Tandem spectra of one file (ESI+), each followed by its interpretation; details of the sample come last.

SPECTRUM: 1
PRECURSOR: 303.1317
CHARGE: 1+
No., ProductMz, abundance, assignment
1, 303.131, 999, precursor
2, 285.087, 106, 
3, 269.736, 30, 
4, 259.105, 322, C12H16N2NaO3+ (C2H4O lost)
5, 227.080, 269, C11H12N2NaO2+ (C3H8O2 lost)
6, 202.084, 320, C10H13NNaO2+
7, 144.102, 74, C7H14NO2+
8, 103.916, 31, 
9, 84.080, 29, C5H10N+
Annotation: Likely formula C14H20N2O4 ([M+Na]+, ion C14H20N2NaO4+). It comes off at 2.6 min.
Ranked candidates for C14H20N2O4 [M+Na]+: COC(=O)C(Cc1ccccc1)NC(=O)C(N)C(C)O (in silico) (15%); not listed (85%)

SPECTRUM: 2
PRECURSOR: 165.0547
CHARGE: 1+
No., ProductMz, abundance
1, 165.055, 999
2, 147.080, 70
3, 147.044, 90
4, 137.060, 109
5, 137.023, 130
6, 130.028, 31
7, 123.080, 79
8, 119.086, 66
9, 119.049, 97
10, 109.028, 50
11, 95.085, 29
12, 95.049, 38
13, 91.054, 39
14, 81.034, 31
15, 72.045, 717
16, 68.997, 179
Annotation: Ion formula C9H9O3+; adduct and structure open. This scan alone may not settle the call. It comes off at 2.6 min.

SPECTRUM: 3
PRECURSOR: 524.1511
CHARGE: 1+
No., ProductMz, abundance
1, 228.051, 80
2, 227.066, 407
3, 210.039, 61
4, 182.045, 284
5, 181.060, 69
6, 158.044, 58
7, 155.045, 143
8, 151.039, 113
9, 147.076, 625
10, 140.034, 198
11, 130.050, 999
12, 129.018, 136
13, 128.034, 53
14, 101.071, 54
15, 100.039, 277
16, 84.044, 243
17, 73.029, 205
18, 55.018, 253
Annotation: By mass alone: 155.045 C6H7N2O3+, 147.076 C5H11N2O3+, 140.034 C6H6NO3+, 130.050 C5H8NO3+, 129.018 C5H5O4+, 128.034 C5H6NO3+, 101.071 C4H9N2O+, 100.039 C4H6NO2+, 84.044 C4H6NO+, 73.029 C3H5O2+. Tentative formulas, best first: C22H26N3O12+ (88% of fragment height). It comes off at 2.6 min.

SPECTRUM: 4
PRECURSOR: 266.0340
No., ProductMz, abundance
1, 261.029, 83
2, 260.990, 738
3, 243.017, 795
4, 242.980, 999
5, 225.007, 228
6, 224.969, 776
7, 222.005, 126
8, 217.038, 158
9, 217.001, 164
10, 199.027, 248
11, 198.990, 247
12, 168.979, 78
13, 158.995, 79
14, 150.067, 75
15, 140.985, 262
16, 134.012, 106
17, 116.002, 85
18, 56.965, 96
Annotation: Likely metal adduct ion. It comes off at 2.6 min.

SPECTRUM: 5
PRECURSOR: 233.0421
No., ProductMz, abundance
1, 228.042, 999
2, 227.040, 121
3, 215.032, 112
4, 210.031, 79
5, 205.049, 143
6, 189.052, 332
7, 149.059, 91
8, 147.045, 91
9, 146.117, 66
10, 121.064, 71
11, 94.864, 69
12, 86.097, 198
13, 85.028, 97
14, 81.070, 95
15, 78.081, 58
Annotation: Losses from the precursor: H2O to 215.032, CO2 to 189.052. By mass alone: 85.028 C4H5O2+, 81.070 C6H9+. It comes off at 2.6 min.

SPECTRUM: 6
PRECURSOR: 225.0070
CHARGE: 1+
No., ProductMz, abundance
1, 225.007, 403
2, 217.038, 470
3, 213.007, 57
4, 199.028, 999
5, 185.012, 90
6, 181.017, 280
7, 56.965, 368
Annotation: Likely calcium adduct ion: CaC8H9O5+. It comes off at 2.6 min.

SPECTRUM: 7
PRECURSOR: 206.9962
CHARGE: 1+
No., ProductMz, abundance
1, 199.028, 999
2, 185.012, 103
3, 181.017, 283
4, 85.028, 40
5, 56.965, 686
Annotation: Likely calcium adduct ion: CaC8H7O4+. It comes off at 2.6 min.

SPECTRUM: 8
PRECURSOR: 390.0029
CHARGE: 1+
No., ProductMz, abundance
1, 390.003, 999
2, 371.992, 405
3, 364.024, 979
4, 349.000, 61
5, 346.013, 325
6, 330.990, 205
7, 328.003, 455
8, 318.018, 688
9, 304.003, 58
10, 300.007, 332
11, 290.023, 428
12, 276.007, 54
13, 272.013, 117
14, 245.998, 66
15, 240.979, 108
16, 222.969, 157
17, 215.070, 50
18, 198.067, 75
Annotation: Losses from the precursor: H2O to 371.992, CO2 to 346.013. It comes off at 2.7 min.

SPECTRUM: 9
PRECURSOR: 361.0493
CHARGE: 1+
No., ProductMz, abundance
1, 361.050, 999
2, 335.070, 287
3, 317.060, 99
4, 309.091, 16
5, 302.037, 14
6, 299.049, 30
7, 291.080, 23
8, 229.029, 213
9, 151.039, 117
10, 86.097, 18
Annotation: Likely metal adduct ion. It comes off at 2.7 min.

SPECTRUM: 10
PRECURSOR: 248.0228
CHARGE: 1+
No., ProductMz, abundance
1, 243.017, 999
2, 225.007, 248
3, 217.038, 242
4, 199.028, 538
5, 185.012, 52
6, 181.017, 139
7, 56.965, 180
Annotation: Likely metal adduct ion. It comes off at 2.7 min.

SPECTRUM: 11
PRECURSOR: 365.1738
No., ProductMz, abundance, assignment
1, 202.107, 124, C9H16NO4+
2, 171.022, 225, 
3, 169.122, 336, C10H17O2+
4, 162.022, 999, C5H8NO3S+
5, 151.111, 128, C10H15O+
6, 149.951, 71, 
7, 144.011, 207, C5H6NO2S+
8, 134.128, 91, 
9, 133.101, 134, 
10, 116.016, 259, C4H6NOS+
11, 85.065, 125, C5H9O+
12, 81.070, 74, C6H9+
13, 71.049, 247, C4H7O+
Annotation: Tentative composition C15H29N2O6S+. It comes off at 2.7 min.

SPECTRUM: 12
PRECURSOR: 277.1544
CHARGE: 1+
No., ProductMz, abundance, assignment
1, 277.155, 100, precursor
2, 180.102, 109, C10H14NO2+ (C5H7NO lost)
3, 120.081, 53, C8H10N+
4, 70.065, 999, C4H8N+
Annotation: Likely COC(=O)C(Cc1ccccc1)NC(=O)C1CCCN1 or a close isomer (C15H20N2O3, [M+H]+). It comes off at 2.7 min.
Ranked candidates for C15H20N2O3 [M+H]+: COC(=O)C(Cc1ccccc1)NC(=O)C1CCCN1 (75%); not listed (25%)

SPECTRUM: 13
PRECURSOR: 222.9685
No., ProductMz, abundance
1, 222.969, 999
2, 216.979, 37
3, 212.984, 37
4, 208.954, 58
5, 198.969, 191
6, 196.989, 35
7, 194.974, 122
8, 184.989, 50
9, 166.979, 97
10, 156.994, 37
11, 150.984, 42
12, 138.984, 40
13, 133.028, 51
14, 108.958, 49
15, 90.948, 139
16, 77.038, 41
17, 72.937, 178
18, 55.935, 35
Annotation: Likely inorganic or metal-containing ion. It comes off at 2.7 min.

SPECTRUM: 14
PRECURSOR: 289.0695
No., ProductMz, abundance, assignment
1, 289.070, 440, precursor
2, 271.060, 807, C15H11O5+ (H2O lost)
3, 261.075, 47, 
4, 261.028, 45, 
5, 245.081, 47, C14H13O4+ (CO2 lost)
6, 243.065, 113, C14H11O4+ (CH2O2 lost)
7, 243.018, 304, 
8, 230.057, 48, 
9, 229.049, 999, C13H9O4+ (C2H4O2 lost)
10, 227.071, 56, C14H11O3+ (CH2O3 lost)
11, 225.007, 40, 
12, 217.037, 45, 
13, 203.070, 314, C12H11O3+ (C3H2O3 lost)
14, 201.054, 531, C12H9O3+ (C3H4O3 lost)
15, 199.028, 48, 
16, 173.059, 87, C11H9O2+
17, 137.023, 44, C7H5O3+
18, 68.997, 47, C3HO2+
Annotation: Tentative composition C15H13O6+. May be an in-source fragment. It comes off at 2.7 min.

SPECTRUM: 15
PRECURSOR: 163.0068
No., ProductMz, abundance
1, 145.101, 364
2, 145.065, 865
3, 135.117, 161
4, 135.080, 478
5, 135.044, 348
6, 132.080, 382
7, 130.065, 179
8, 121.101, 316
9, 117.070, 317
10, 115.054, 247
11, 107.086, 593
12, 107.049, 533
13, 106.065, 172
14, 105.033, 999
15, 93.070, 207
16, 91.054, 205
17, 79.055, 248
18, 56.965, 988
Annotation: No annotation. It comes off at 2.7 min.

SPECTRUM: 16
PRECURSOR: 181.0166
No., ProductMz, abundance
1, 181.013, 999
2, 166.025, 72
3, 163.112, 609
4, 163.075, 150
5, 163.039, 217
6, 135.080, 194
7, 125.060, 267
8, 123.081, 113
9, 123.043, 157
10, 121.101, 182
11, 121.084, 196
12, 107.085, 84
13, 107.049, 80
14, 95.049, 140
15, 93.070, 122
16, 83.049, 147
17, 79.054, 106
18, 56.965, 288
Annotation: By mass alone: 83.049 C5H7O+. It comes off at 2.7 min.

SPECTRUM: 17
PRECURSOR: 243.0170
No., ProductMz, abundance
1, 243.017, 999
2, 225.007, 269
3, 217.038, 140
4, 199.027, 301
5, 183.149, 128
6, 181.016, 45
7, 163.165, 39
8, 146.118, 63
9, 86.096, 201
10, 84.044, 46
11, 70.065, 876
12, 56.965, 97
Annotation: Losses from the precursor: H2O to 225.007, CO2 to 199.027. By mass alone: 84.044 C4H6NO+. It comes off at 2.8 min.

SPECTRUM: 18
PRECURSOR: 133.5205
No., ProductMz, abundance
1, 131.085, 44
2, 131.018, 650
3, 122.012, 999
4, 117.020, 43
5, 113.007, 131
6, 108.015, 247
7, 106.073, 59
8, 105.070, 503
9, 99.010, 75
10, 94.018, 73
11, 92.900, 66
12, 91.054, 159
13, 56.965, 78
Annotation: Unknown. It comes off at 2.8 min.

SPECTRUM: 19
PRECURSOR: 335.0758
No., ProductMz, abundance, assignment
1, 335.076, 127, precursor
2, 317.188, 61, 
3, 317.065, 487, C16H13O7+ (H2O lost)
4, 299.055, 999, C16H11O6+ (2 H2O lost)
5, 257.044, 153, C14H9O5+ (C2H6O3 lost)
6, 205.206, 48, 
7, 142.123, 598, 
8, 121.061, 51, 
9, 120.057, 271, C8H8O+•
10, 91.867, 68, 
11, 86.097, 51, 
12, 86.060, 51, 
13, 74.060, 123, 
Annotation: Tentative composition C16H15O8+. It comes off at 2.8 min.

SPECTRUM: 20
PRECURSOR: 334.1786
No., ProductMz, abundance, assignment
1, 334.175, 117, precursor
2, 221.092, 124, 
3, 175.086, 100, 
4, 164.107, 82, C10H14NO+
5, 155.082, 68, 
6, 138.091, 43, C8H12NO+
7, 127.087, 85, 
8, 123.117, 165, C9H15+
9, 120.057, 999, C5H11ClN+
10, 115.038, 44, C5H7O3+
11, 86.096, 86, C5H12N+
12, 86.060, 87, C4H8NO+
13, 81.070, 78, C6H9+
14, 70.065, 121, C4H8N+
Annotation: Likely formula C16H28ClNO4 ([M+H]+, ion C16H29ClNO4+). It comes off at 2.8 min.
Ranked candidates for C16H28ClNO4 [M+H]+: CC1(C)CC(OC(=O)CCCC(=O)O)CC(C)(C)N1CCCl (in silico) (14%); not listed (86%)

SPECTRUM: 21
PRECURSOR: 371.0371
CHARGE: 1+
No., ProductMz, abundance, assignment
1, 371.036, 244, precursor
2, 353.027, 999, C16H10NaO8+ (H2O lost)
3, 344.691, 44, 
4, 221.006, 758, C8H6NaO6+
5, 173.021, 98, C8H6NaO3+
6, 86.097, 43, 
Annotation: Tentative composition C16H12NaO9+. It comes off at 2.9 min.

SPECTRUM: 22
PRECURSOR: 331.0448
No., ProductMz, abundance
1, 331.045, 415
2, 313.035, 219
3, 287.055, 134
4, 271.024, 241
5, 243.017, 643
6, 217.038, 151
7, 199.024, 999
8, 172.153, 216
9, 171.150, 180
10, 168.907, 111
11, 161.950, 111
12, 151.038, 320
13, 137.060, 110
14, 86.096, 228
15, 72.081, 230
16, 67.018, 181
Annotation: Losses from the precursor: H2O to 313.035, CO2 to 287.055, C2H4O2 to 271.024. By mass alone: 151.038 C8H7O3+, 86.096 C5H12N+, 72.081 C4H10N+, 67.018 C4H3O+. It comes off at 2.9 min.

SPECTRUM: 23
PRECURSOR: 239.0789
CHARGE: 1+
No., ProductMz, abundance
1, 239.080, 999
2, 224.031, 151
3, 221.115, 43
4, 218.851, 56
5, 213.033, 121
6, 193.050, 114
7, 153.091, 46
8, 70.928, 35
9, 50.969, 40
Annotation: Tentative composition C9H16KN2O3+. This ion alone may not settle the call. It comes off at 2.9 min.

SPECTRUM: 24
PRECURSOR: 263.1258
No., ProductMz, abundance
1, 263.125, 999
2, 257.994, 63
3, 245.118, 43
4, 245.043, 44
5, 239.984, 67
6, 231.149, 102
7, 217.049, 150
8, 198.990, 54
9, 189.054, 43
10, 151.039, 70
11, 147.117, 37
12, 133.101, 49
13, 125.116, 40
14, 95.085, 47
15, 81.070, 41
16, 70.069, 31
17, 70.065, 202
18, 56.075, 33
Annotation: By mass alone: 95.085 C7H11+, 81.070 C6H9+, 70.065 C4H8N+. It comes off at 2.9 min.

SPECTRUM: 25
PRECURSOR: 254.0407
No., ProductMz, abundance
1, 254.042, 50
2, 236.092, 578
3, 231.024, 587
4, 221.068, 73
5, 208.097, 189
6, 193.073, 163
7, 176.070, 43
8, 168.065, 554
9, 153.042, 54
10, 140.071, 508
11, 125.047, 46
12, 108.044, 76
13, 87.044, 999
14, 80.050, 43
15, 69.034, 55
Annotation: By mass alone: 140.071 C7H10NO2+, 108.044 C6H6NO+, 87.044 C4H7O2+, 69.034 C4H5O+. It comes off at 2.9 min.

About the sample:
Source given for the study: environmental samples
Instrument: Q Exactive
Study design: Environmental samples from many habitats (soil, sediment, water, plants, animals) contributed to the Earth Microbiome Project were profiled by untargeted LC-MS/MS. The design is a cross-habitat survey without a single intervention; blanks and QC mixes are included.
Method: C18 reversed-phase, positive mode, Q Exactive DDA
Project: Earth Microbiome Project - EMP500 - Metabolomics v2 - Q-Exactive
